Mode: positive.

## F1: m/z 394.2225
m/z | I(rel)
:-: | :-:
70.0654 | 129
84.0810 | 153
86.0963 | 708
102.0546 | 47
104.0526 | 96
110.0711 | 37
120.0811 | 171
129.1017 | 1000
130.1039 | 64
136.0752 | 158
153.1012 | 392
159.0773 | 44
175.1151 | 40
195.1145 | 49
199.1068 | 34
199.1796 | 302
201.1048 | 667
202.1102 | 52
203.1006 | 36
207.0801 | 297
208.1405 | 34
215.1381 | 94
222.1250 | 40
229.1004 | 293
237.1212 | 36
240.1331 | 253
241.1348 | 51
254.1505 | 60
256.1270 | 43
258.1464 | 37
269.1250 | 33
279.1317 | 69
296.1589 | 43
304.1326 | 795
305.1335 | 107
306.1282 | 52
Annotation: Small ions: 120.0811 C8H10N+, 86.0963 C5H12N+, 84.0810 C5H10N+, 70.0654 C4H8N+. Possible markers: 120.0811 (phenylalanine immonium), 86.0963 (leucine or isoleucine immonium), 84.0810 (lysine or pipecolate immonium). Formula: undetermined. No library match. RT = 3.1 min

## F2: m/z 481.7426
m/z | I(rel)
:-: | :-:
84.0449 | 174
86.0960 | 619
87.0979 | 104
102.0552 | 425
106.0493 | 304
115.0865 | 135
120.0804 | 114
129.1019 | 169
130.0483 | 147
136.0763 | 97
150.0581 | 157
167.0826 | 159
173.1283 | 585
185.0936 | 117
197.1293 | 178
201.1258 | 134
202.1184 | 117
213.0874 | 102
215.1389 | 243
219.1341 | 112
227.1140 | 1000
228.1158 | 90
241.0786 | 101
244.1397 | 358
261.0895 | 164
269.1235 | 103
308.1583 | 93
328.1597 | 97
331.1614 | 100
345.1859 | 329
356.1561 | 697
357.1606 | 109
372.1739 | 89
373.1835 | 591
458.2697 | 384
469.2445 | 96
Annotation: Small ions: 136.0763 C8H10NO+, 120.0804 C8H10N+, 115.0865 C5H11N2O+, 106.0493 C3H8NO3+, 102.0552 C4H8NO2+, 86.0960 C5H12N+, 84.0449 C4H6NO+. Possible markers: 86.0960 (leucine or isoleucine immonium), 84.0449 (glutamate or glutamine fragment). Formula: undetermined. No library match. RT = 3.2 min

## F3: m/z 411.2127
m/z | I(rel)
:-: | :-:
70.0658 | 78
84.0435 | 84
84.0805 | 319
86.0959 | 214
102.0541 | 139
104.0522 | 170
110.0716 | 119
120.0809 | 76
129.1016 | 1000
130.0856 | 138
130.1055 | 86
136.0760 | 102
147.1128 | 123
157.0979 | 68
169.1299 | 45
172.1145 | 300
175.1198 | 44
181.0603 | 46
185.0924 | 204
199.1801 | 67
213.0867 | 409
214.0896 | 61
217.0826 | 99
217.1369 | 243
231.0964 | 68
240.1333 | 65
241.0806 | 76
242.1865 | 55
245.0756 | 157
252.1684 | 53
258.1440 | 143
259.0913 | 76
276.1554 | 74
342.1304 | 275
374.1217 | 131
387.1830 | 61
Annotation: Small ions: 120.0809 C8H10N+, 102.0541 C4H8NO2+, 86.0959 C5H12N+, 84.0805 C5H10N+, 70.0658 C4H8N+. Possible markers: 86.0959 (leucine or isoleucine immonium), 84.0805 (lysine or pipecolate immonium). Formula: undetermined. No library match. RT = 3.2 min

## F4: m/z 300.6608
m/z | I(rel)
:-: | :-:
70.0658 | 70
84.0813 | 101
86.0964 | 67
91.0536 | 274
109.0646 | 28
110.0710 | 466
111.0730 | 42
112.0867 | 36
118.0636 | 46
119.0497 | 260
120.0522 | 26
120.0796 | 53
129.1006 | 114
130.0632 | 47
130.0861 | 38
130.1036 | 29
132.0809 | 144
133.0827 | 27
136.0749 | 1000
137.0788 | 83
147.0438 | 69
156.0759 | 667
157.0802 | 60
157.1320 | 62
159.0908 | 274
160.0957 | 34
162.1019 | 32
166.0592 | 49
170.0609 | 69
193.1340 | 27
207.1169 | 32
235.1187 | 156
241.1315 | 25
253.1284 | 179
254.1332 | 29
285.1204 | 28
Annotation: Small ions: 86.0964 C5H12N+, 84.0813 C5H10N+, 70.0658 C4H8N+. Formula: undetermined. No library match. RT = 3.2 min

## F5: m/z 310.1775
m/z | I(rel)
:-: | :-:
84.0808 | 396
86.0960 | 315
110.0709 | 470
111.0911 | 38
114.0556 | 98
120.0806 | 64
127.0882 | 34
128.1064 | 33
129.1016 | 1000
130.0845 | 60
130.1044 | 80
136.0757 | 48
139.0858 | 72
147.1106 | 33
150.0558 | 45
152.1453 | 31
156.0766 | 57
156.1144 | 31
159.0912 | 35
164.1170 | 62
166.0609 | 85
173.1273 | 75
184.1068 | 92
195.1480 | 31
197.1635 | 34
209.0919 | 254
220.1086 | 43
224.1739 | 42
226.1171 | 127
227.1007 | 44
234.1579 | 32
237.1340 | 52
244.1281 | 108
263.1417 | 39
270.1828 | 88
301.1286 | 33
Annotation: Small ions: 120.0806 C8H10N+, 114.0556 C5H8NO2+, 86.0960 C5H12N+, 84.0808 C5H10N+. Possible markers: 86.0960 (leucine or isoleucine immonium), 84.0808 (lysine or pipecolate immonium). Tentative formulas, best first: C15H24N3O4+ (score 0.19, explains 93%). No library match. RT = 3.2 min

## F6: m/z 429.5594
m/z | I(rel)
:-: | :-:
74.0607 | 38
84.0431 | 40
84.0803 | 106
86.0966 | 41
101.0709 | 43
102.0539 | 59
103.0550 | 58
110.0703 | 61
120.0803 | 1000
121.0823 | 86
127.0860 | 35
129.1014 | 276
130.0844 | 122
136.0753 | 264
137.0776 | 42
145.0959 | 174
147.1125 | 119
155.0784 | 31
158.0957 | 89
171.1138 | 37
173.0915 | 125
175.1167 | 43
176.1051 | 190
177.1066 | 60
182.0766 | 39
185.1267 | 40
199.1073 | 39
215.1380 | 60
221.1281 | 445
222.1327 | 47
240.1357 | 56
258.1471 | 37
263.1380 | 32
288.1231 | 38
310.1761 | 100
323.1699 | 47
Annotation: Small ions: 145.0959 C6H13N2O2+, 120.0803 C8H10N+, 103.0550 C8H7+, 102.0539 C4H8NO2+, 84.0803 C5H10N+. Possible markers: 120.0803 (phenylalanine immonium). Formula: undetermined. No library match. RT = 3.2 min

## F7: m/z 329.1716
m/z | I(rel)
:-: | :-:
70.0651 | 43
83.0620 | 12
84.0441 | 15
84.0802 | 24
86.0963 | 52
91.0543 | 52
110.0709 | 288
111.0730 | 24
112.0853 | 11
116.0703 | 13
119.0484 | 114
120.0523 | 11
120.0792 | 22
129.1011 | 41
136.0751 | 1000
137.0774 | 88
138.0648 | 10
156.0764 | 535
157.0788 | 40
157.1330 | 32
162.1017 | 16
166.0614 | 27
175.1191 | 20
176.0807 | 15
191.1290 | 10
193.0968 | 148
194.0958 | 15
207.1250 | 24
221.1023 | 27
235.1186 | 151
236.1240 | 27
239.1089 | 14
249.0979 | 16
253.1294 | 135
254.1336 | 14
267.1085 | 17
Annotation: Small ions: 91.0543 C7H7+, 86.0963 C5H12N+. Formula: undetermined. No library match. RT = 3.2 min

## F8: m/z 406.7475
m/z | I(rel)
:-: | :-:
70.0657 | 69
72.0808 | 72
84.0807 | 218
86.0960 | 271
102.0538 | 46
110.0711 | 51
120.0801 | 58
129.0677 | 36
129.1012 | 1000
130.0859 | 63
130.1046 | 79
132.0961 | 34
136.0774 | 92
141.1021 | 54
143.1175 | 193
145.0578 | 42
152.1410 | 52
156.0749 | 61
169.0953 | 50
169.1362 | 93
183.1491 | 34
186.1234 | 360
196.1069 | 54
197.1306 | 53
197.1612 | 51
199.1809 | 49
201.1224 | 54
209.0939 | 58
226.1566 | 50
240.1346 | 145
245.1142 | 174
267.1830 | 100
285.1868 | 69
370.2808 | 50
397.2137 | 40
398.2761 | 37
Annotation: Small ions: 86.0960 C5H12N+, 84.0807 C5H10N+, 72.0808 C4H10N+, 70.0657 C4H8N+. Possible markers: 86.0960 (leucine or isoleucine immonium), 84.0807 (lysine or pipecolate immonium). Formula: undetermined. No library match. RT = 3.3 min

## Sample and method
Source given for the study: food metagenome
Mass spectrometer: maXis
Extract: ethanol
Material: turkey
Method: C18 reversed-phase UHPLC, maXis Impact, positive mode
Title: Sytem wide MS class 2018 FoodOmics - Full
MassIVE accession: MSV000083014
